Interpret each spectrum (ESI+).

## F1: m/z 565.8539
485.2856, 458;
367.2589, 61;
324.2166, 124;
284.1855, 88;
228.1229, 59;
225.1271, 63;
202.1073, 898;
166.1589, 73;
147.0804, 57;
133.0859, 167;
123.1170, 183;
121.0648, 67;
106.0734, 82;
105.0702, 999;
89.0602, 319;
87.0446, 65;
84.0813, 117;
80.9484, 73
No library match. No confident formula. Fragments with one fitting formula: 166.1589 C11H20N+, 105.0702 C8H9+, 89.0602 C4H9O2+, 87.0446 C4H7O2+, 84.0813 C5H10N+. Possible markers: 89.0602 (polyethylene glycol unit). tR 101 s.

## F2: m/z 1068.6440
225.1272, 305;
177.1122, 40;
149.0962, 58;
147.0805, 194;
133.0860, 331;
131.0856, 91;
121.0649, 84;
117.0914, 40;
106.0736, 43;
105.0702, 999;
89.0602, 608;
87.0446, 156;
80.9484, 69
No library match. No confident formula. Fragments with one fitting formula: 133.0860 C6H13O3+, 131.0856 C10H11+, 121.0649 C8H9O+, 105.0702 C8H9+, 89.0602 C4H9O2+, 87.0446 C4H7O2+. Possible markers: 133.0860 (polyethylene glycol unit), 89.0602 (polyethylene glycol unit). tR 102 s.

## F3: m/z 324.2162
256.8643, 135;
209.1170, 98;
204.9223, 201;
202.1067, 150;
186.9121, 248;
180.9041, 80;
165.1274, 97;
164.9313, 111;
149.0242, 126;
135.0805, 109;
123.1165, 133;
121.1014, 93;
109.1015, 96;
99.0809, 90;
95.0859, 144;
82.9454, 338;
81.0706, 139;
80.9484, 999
Ion formula probably C18H30NO4+. Much of the strong signal is not assigned to this ion. tR 102 s.

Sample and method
Organism: Mus musculus
Mass spectrometer: Q Exactive Plus
Study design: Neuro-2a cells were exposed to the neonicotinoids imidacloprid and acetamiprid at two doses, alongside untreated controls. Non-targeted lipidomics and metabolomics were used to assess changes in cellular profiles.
Material: cells
Strain: Neuro-2a
Treatment: acetamiprid
Data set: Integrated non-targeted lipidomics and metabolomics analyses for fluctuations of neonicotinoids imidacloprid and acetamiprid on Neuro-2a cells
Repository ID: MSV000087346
